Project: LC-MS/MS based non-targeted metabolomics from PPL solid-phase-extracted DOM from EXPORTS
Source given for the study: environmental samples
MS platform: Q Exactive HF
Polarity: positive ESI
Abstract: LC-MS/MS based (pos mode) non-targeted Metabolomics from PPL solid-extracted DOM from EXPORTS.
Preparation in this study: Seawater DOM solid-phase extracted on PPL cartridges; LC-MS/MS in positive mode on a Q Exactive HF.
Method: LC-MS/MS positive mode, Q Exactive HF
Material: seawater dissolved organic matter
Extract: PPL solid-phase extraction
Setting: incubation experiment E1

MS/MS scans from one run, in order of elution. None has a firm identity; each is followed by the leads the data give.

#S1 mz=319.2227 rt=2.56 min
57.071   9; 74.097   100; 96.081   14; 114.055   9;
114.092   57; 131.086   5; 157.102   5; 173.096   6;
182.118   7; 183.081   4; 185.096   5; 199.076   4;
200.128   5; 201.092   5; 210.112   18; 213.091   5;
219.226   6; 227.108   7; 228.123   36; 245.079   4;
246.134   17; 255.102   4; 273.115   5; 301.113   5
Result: Ion C15H31N2O5+, likely [M+NH4]+ of C15H27NO5; structure open.
Candidates for C15H27NO5 [M+NH4]+, with the chance of each: 10% CC(C)(C)OC(=O)CCCC(=O)NCCCCCC(=O)O; 90% something else
Peak assignments: m/z 57.071 C4H9+; m/z 74.097 C4H12N+; m/z 96.081 C6H10N+; m/z 114.055 C5H8NO2+; m/z 114.092 C6H12NO+; m/z 131.086 C10H11+; m/z 157.102 C12H13+; m/z 173.096 C12H13O+; m/z 200.128 C10H18NO3+; m/z 246.134 C11H20NO5+

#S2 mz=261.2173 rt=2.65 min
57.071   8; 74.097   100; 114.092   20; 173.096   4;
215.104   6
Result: By mass alone: 114.092 C6H12NO+, 74.097 C4H12N+. Tentative formulas, best first: C13H29N2O3+, score 0.38. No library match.

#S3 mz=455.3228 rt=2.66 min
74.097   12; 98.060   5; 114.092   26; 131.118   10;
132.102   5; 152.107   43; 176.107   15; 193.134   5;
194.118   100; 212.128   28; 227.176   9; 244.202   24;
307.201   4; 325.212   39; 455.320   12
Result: By mass alone: 152.107 C9H14NO+, 131.118 C6H15N2O+, 114.092 C6H12NO+, 74.097 C4H12N+. Tentative formulas, best first: C23H43N4O5+, score 0.21. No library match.

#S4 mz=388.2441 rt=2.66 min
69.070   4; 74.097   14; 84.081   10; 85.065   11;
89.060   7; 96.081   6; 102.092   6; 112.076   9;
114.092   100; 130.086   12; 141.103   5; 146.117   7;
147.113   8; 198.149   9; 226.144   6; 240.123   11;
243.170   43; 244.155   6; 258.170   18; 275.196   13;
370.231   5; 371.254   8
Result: Ion C18H34N3O6+, likely [M+H]+ of C18H33N3O6; structure open. Likely class: Carboxylic acids and derivatives.
Peak assignments: m/z 69.070 C5H9+; m/z 74.097 C4H12N+; m/z 84.081 C5H10N+; m/z 85.065 C5H9O+; m/z 89.060 C4H9O2+; m/z 96.081 C6H10N+; m/z 102.092 C5H12NO+; m/z 112.076 C6H10NO+; m/z 114.092 C6H12NO+; m/z 130.086 C6H12NO2+; m/z 141.103 C7H13N2O+; m/z 146.117 C7H16NO2+; m/z 147.113 C6H15N2O2+; m/z 198.149 C11H20NO2+; m/z 226.144 C12H20NO3+; m/z 240.123 C12H18NO4+; m/z 243.170 C12H23N2O3+; m/z 244.155 C12H22NO4+; m/z 258.170 C13H24NO4+; m/z 275.196 C13H27N2O4+

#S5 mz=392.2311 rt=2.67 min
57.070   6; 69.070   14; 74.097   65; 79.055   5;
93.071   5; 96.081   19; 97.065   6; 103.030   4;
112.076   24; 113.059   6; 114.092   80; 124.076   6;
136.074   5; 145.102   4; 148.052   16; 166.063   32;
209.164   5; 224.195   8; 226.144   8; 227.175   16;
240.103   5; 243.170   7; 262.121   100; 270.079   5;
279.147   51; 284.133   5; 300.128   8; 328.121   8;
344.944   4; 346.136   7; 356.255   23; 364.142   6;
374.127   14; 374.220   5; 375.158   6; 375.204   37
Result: Neutral losses: HCl to 356.255. By mass alone: 124.076 C7H10NO+, 114.092 C6H12NO+, 112.076 C6H10NO+, 97.065 C6H9O+, 96.081 C6H10N+, 74.097 C4H12N+, 69.070 C5H9+, 57.070 C4H9+. Tentative formulas, best first: C22H31N3NaO2+, score 0.20; C18H35ClN3O4+, score 0.13. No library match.

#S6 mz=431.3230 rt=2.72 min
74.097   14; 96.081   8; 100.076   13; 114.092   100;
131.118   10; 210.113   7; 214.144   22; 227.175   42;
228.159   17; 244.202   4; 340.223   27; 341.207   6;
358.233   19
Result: By mass alone: 131.118 C6H15N2O+, 114.092 C6H12NO+, 100.076 C5H10NO+, 96.081 C6H10N+, 74.097 C4H12N+. Tentative formulas, best first: C21H43N4O5+, score 0.10. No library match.

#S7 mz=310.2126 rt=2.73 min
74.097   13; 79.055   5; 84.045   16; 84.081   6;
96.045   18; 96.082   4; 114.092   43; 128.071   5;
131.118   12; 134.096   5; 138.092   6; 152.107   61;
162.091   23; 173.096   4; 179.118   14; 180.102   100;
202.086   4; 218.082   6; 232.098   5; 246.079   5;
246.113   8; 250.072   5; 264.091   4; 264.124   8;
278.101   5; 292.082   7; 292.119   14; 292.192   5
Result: Tentative formulas, best first: C16H28N3O3+, score 0.70. The first would be C16H27N3O3 as [M+H]+. Under C16H28N3O3+: fragments: 180.102 C10H14NO2+, 179.118 C10H15N2O+, 152.107 C9H14NO+, 138.092 C8H12NO+, 134.096 C9H12N+, 131.118 C6H15N2O+, 128.071 C6H10NO2+, 114.092 C6H12NO+, 96.082 C6H10N+, 96.045 C5H6NO+, 84.081 C5H10N+, 84.045 C4H6NO+, 79.055 C6H7+, 74.097 C4H12N+. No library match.

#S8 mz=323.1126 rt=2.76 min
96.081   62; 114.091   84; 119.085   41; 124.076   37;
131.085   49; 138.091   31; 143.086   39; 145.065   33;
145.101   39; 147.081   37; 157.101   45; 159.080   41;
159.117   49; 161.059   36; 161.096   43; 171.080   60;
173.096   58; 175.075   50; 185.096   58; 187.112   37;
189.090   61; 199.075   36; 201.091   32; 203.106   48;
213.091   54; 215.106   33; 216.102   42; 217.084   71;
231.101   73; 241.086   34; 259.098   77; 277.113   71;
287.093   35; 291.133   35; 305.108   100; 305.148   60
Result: Ion C16H19O7+, likely [M+H]+ of C16H18O7; structure open.
Peak assignments: m/z 119.085 C9H11+; m/z 131.085 C10H11+; m/z 143.086 C11H11+; m/z 145.065 C10H9O+; m/z 145.101 C11H13+; m/z 147.081 C10H11O+; m/z 157.101 C12H13+; m/z 159.080 C11H11O+; m/z 159.117 C12H15+; m/z 161.096 C11H13O+; m/z 171.080 C12H11O+; m/z 173.096 C12H13O+; m/z 175.075 C11H11O2+; m/z 185.096 C13H13O+; m/z 187.112 C13H15O+; m/z 199.075 C13H11O2+; m/z 201.091 C13H13O2+; m/z 203.106 C13H15O2+; m/z 213.091 C14H13O2+; m/z 241.086 C15H13O3+; m/z 259.098 C15H15O4+; m/z 287.093 C16H15O5+
